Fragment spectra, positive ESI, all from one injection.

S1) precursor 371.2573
strong (>30%): 335.2386 [C24H31O+ (2 H2O lost)] 353.2493 [C24H33O2+ (H2O lost)] 371.2602 [precursor]
medium (5-30%): 105.0745 119.0822 317.2264 [C24H29+ (3 H2O lost)] 318.2418 325.2479 [C23H33O+ (CH2O2 lost)] 336.2376 354.2441
weak (<5%): 95.0821 293.1935 311.1967 [C21H27O2+ (C3H8O lost)] 326.1144
ID: Best ion formula, uncertain: C24H35O3+. May be an in-source fragment. (p = 0.88). Observed at 15.1 min.

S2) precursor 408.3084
strong (>30%): 337.2495 [C24H33O+ (H9NO3 lost)] 355.2628 [C24H35O2+ (2 H2O + NH3 lost)] 356.2697 373.2749 [C24H37O3+ (H2O + NH3 lost)] 374.2744
medium (5-30%): 105.0708 [C8H9+] 109.0949 135.1141 148.1196 339.2646 357.2712 391.2832 [C24H39O4+ (NH3 lost)]
weak (<5%): 143.0805 281.0520
ID: Likely formula C24H38O4 ([M+NH4]+, ion C24H42NO4+). Class: Steroids and steroid derivatives. (p = 0.95). Observed at 18.3 min.
Chance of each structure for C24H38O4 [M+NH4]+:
- 30% 3a,7k-chenodeoxy-cholic-acid, CC(CCC(=O)O)C1CCC2C3C(=O)CC4CC(O)CCC4(C)C3CCC12C
- 17% 12alpha-hydroxy-3-oxo-5beta-cholan-24-oate, CC(CCC(=O)O)C1CCC2C3CCC4CC(=O)CCC4(C)C3CC(O)C12C
- 5% CC(CCC(=O)O)C1CCC2C3CC(=O)C4CC(O)CCC4(C)C3CCC12C
- 48% something else

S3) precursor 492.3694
strong (>30%): 456.3459 [C29H46NO3+ (2 H2O lost)] 457.3453 474.3559 [C29H48NO4+ (H2O lost)]
medium (5-30%): 100.0728 339.2634 475.3616
weak (<5%): 95.0846 101.0682 105.0664 107.0812 118.0841 133.1015 458.3490 490.3508
ID: Likely formula C29H49NO5 ([M+H]+, ion C29H50NO5+). Class: Steroids and steroid derivatives. (p = 0.87). Observed at 18.1 min.
Chance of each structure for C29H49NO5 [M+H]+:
- 6% CC(CCC(=O)NCCCCC(=O)O)C1CCC2C3CC(O)C4CC(O)CCC4(C)C3CCC12C (in silico)
- 4% Val-UDCA, CC(C)C(NC(=O)CCC(C)C1CCC2C3C(O)CC4CC(O)CCC4(C)C3CCC12C)C(=O)O
- 90% something else

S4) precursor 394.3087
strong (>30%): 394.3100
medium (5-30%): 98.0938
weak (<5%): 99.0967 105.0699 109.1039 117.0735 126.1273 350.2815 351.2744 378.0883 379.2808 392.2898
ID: Ion formula C27H40NO+; adduct and structure open. Observed at 15.8 min.

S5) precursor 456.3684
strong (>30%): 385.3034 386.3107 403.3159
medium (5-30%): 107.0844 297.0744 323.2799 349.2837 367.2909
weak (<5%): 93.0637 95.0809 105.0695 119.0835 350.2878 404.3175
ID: Likely formula C26H46O5 ([M+NH4]+, ion C26H50NO5+). Much of the strong signal is not assigned to this ion. Observed at 16.0 min.

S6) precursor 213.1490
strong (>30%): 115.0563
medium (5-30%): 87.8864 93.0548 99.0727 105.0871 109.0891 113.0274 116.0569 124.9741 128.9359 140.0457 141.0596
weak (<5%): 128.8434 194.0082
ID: Best ion formula, uncertain: C12H21O3+. Another ion of the same compound would help confirm this. Much of the strong signal is not assigned to this ion. Observed at 16.6 min.

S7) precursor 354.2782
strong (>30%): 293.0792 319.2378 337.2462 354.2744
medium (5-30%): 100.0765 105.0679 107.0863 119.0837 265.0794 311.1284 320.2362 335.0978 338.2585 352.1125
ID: Ion formula C24H36NO+; adduct and structure open. Another ion of the same compound would help confirm this. Much of the strong signal is not assigned to this ion. Observed at 14.4 min.

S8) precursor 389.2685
strong (>30%): 335.2363 [C24H31O+ (3 H2O lost)] 353.2455 [C24H33O2+ (2 H2O lost)] 371.2583 [C24H35O3+ (H2O lost)]
medium (5-30%): 105.0681 [C8H9+] 107.0827 119.0843 [C9H11+] 271.1681 [C18H23O2+] 317.2263 [C24H29+ (H8O4 lost)] 336.2372 354.2502 355.2499 372.2601 389.2663 [precursor]
weak (<5%): 307.2398 [C23H31+ (CH6O4 lost)]
ID: Likely formula C24H36O4 ([M+H]+, ion C24H37O4+). (p = 0.80). Observed at 15.0 min.

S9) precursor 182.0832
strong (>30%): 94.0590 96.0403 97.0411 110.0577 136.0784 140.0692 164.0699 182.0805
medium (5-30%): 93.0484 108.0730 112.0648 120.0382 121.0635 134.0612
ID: Best ion formula, uncertain: C9H12NO3+. This spectrum alone may not be enough to confirm it. Much of the strong signal is not assigned to this ion. Observed at 13.8 min.

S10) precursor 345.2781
strong (>30%): 309.2534 [C23H33+ (2 H2O lost)] 327.2639 [C23H35O+ (H2O lost)] 328.2744
medium (5-30%): 93.0647 107.0501 [C7H7O+] 111.0803 [C7H11O+] 119.0853 [C9H11+] 128.0665 159.0688 282.2088 293.0731 311.0641 329.2695 343.1689
ID: Best ion formula, uncertain: C23H37O2+. (p = 0.86). Observed at 15.4 min.
Chance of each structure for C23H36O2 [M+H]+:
- 16% Dimepregnen, CC(=O)C1C(C)CC2C3CC(C)C4=CC(O)CCC4(C)C3CCC21C
- 4% CC12CCC(O)CC1CCC1C2CCC23CCCC4(CO4)C2CCC13
- 80% something else

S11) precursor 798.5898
strong (>30%): 355.2635 [C24H35O2+] 373.2721 [C24H37O3+] 391.2825 [C24H39O4+] 392.2850 408.3101 [C24H42NO4+] 409.3114
medium (5-30%): 319.2454 [C17H35O5+] 337.2517 [C24H33O+] 338.2604 356.2720 357.2741 374.2739 393.2879 410.3092 [C20H44NO7+]
ID: Tentatively 3a,7k-chenodeoxy-cholic-acid, CC(CCC(=O)O)C1CCC2C3C(=O)CC4CC(O)CCC4(C)C3CCC12C (C24H38O4, [2M+NH4]+). Class: Steroids and steroid derivatives. Another ion of the same compound would help confirm this. (p = 0.56). Observed at 18.3 min.

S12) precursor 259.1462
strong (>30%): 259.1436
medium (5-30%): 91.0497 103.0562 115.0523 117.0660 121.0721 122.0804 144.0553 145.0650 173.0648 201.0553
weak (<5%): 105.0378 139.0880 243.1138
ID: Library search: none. No confident formula. Observed at 13.4 min.

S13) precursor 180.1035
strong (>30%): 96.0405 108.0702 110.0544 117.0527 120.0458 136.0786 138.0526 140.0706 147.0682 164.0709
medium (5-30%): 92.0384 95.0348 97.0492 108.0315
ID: Likely formula C10H13NO2 ([M+H]+, ion C10H14NO2+). Observed at 13.8 min.

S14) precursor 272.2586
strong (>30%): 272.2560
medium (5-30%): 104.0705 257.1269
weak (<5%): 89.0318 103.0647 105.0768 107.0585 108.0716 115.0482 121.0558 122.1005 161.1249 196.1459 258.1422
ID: Ion formula C16H34NO2+; adduct and structure open. Observed at 16.9 min.

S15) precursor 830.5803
strong (>30%): 353.2459 [C24H33O2+] 354.2498 [C16H36NO7+] 389.2677 [C24H37O4+] 424.3048 [C24H42NO5+] 425.3075
medium (5-30%): 271.1689 [C18H23O2+] 335.2378 336.2405 371.2563 [C24H35O3+] 372.2605 390.2711 426.3141 [C31H40N+] 813.5463 [C48H77O10+ (NH3 lost)] 814.5526
ID: Best ion formula, uncertain: C48H80NO10+. Another ion of the same compound would help confirm this. (p = 0.83). Observed at 15.0 min.

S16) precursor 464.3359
strong (>30%): 297.0758 428.3165 [C27H42NO3+ (2 H2O lost)] 429.3108
medium (5-30%): 105.0652 107.0769 121.0956 122.0509 298.0743 318.1981 321.2465 339.2657 [C24H35O+] 430.3161
weak (<5%): 144.0964 429.0337
ID: Likely formula C27H45NO5 ([M+H]+, ion C27H46NO5+). Class: Steroids and steroid derivatives. (p = 0.83). Observed at 18.3 min.

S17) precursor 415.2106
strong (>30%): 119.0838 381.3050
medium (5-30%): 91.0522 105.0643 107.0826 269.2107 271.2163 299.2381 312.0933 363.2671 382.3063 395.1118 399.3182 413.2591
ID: Best ion formula, uncertain: C24H31O6+. This scan alone may not settle the call. Much of the strong signal is not assigned to this ion. Observed at 19.4 min.

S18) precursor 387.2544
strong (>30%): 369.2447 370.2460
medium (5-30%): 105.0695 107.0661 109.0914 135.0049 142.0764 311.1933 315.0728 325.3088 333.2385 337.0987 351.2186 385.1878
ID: Best ion formula, uncertain: C24H35O4+. This spectrum alone may not be enough to confirm it. Observed at 17.2 min.

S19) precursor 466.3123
strong (>30%): 337.2503 [C24H33O+] 412.2860 [C26H38NO3+ (3 H2O lost)]
medium (5-30%): 105.0620 107.0855 [C8H11+] 319.2393 [C24H31+] 338.2602 413.2876 414.2885 430.2910 [C26H40NO4+ (2 H2O lost)] 431.2992 448.3086 464.1521
weak (<5%): 320.2428 464.2817
ID: Tentatively glycocholic acid, CC(CCC(=O)NCC(=O)O)C1CCC2C3C(O)CC4CC(O)CCC4(C)C3CC(O)C12C (C26H43NO6, [M+H]+). Class: Steroids and steroid derivatives. (p = 0.56). Observed at 14.3 min.
Chance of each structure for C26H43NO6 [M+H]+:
- 56% glycocholic acid, CC(CCC(=O)NCC(=O)O)C1CCC2C3C(O)CC4CC(O)CCC4(C)C3CC(O)C12C
- 12% CC(CCC(=O)NCC(=O)O)C1CCC2C3(O)CCC4CC(O)CCC4(C)C3CC(O)C12C
- 32% something else

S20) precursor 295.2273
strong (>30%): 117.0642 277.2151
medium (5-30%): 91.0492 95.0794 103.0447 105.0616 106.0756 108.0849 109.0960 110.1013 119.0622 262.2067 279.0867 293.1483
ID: Best ion formula, uncertain: C18H31O3+. Much of the strong signal is not assigned to this ion. Observed at 14.1 min.

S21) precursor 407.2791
strong (>30%): 353.2446 [C24H33O2+ (3 H2O lost)] 371.2567 [C24H35O3+ (2 H2O lost)]
medium (5-30%): 105.0677 [C8H9+] 307.2400 [C23H31+] 308.2472 335.2367 [C24H31O+ (H8O4 lost)] 336.2442 354.2471 372.2624 389.2697 [C24H37O4+ (H2O lost)]
weak (<5%): 119.0833 131.0752 271.1725 285.1897
ID: Tentatively 3-alpha-7-beta-12-keto, CC(CCC(=O)O)C1CCC2C3C(O)CC4CC(O)CCC4(C)C3CC(=O)C12C (C24H38O5, [M+H]+). Class: Steroids and steroid derivatives. (p = 0.62). Observed at 15.1 min.
Chance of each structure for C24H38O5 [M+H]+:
- 62% 3-alpha-7-beta-12-keto, CC(CCC(=O)O)C1CCC2C3C(O)CC4CC(O)CCC4(C)C3CC(=O)C12C
- 4% 3alpha,12beta-Dihydroxy-11-oxo-5beta-cholan-24-oic Acid, CC(CCC(=O)O)C1CCC2C3CCC4CC(O)CCC4(C)C3C(=O)C(O)C12C
- 3% 3alpha,9alpha-Dihydroxy-11-oxo-5beta-cholan-24-oic Acid, CC(CCC(=O)O)C1CCC2C3CCC4CC(O)CCC4(C)C3(O)C(=O)CC12C
- 3% CC(CCC(=O)O)C1CCC2C3C(O)C(=O)C4CC(O)CCC4(C)C3CCC12C
- 28% something else

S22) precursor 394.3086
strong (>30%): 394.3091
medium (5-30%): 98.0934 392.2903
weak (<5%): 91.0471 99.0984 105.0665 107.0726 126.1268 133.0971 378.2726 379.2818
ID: Best ion formula, uncertain: C27H40NO+. This scan alone may not settle the call. Observed at 15.0 min.

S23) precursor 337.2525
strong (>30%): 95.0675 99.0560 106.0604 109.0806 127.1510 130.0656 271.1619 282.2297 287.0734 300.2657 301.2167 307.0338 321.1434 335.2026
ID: Best ion formula, uncertain: C24H33O+. May be an in-source fragment. Observed at 14.5 min.

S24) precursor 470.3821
strong (>30%): 381.3138 [C27H41O+ (H11NO4 lost)] 382.3170 399.3218 [C27H43O2+ (H9NO3 lost)] 417.3332 [C27H45O3+ (2 H2O + NH3 lost)]
medium (5-30%): 105.0690 [C8H9+] 119.0834 [C9H11+] 131.0845 [C10H11+] 307.0269 363.2943 383.3216 400.3328 415.2874 418.3409 436.1178
ID: Tentatively 5beta-Bufol, CC(CCCC(C)(O)CO)C1CCC2C3C(O)CC4CC(O)CCC4(C)C3CC(O)C12C or a related isomer (C27H48O5, [M+NH4]+). (p = 0.54). Observed at 17.2 min.
Chance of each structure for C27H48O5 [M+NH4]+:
- 14% 5beta-Bufol, CC(CCCC(C)(O)CO)C1CCC2C3C(O)CC4CC(O)CCC4(C)C3CC(O)C12C
- 6% 5alpha-cholestan-3beta,6alpha,8beta,15alpha,24S-triol, CC(C)C(O)CCC(C)C1CC(O)C2C1(C)CCC1C3(C)CCC(O)CC3C(O)CC12O
- 6% 5b-Cholestane-3a,7a,12a,24,25-pentol, CC(CCC(O)C(C)(C)O)C1CCC2C3C(O)CC4CC(O)CCC4(C)C3CC(O)C12C
- 4% 5b-Cholestane-3a,7a,12a,23R,25-pentol, CC(CC(O)CC(C)(C)O)C1CCC2C3C(O)CC4CC(O)CCC4(C)C3CC(O)C12C
- 4% CC(C)C(O)CCC(C)C1CC(O)C2C3C(O)C(O)C4CC(O)CCC4(C)C3CCC12C
- 66% something else

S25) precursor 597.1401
strong (>30%): 285.0753 [C16H13O5+] 297.0739 [C17H13O5+] 301.0697 [C16H13O6+] 313.0686 [C17H13O6+] 597.1374 [precursor]
medium (5-30%): 267.0640 [C16H11O4+] 286.0813 295.0594 [C17H11O5+] 298.0778 302.0713 314.0715 579.1223 [C33H23O10+ (H2O lost)] 580.1283
weak (<5%): 283.0743 [C20H11O2+]
ID: Likely formula C33H24O11 ([M+H]+, ion C33H25O11+). (p = 0.80). Observed at 17.9 min.
Chance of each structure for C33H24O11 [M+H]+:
- 15% Cc1cc(=O)c2c(Cc3cc(O)c(Cc4c(O)cc(Cc5cc(=O)c6c(C)cc(O)cc6o5)oc4=O)c(=O)o3)cccc2o1
- 85% something else

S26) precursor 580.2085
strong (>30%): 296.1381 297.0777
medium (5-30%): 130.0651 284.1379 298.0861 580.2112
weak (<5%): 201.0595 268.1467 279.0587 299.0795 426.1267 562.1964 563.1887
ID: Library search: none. Formula candidates: C33H30N3O7+, score 0.20; C26H35N3O10P+, score 0.09. By mass alone: 130.0651 C9H8N+. Observed at 14.9 min.

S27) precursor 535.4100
strong (>30%): 353.0943 354.1132 481.3829 [C29H53O5+ (C2H2N2 lost)] 499.3924 [C31H51N2O3+ (2 H2O lost)] 500.3910 535.4059 [precursor]
medium (5-30%): 95.0817 130.0631 [C9H8N+] 297.0891 482.3809 [C28H52NO5+ (C3H3N lost)] 501.2049 501.3881 517.4050 518.1764
ID: Likely formula C31H54N2O5 ([M+H]+, ion C31H55N2O5+). Class: Steroids and steroid derivatives. This scan alone may not settle the call. (p = 0.86). Observed at 14.9 min.
Chance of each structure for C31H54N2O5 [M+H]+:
- 8% N-acetyl-cadaverine-CA, CC(=O)NCCCCCNC(=O)CCC(C)C1CCC2C3C(O)CC4CC(O)CCC4(C)C3CC(O)C12C (in silico)
- 3% CC(=O)NCCCCCNC(=O)CCC(C)C1CCC2C3C(O)C(O)C4CC(O)CCC4(C)C3CCC12C (in silico)
- 89% something else

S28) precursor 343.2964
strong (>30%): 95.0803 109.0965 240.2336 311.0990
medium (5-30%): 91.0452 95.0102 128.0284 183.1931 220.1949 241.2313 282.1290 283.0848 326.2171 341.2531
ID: Best ion formula, uncertain: C19H39N2O3+. Much of the strong signal is not assigned to this ion. Observed at 16.0 min.

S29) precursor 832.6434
strong (>30%): 337.2526 [C24H33O+] 354.2795 [C24H36NO+] 355.2821 [C21H39O4+] 408.3099 [C24H42NO4+] 409.3128 [C21H45O7+] 815.6127 [C48H83N2O8+ (NH3 lost)] 816.6147 817.6196
medium (5-30%): 319.2408 [C24H31+] 338.2562 [C22H32N3+] 372.2873 373.2925 [C21H41O5+] 410.3155 425.3330 [C24H45N2O4+]
ID: Best ion formula, uncertain: C48H86N3O8+. Another ion of the same compound would help confirm this. (p = 0.87). Observed at 14.4 min.

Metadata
Species: Bacteria (unidentified marine isolate)
Instrument: micrOTOF-Q II
This injection: material: bacterial culture extract; extract: ethyl acetate; method: C18 reverse phase, ESI positive, micrOTOF-Q II; insecticidal activity class: B; medium: A1 liquid medium
Study: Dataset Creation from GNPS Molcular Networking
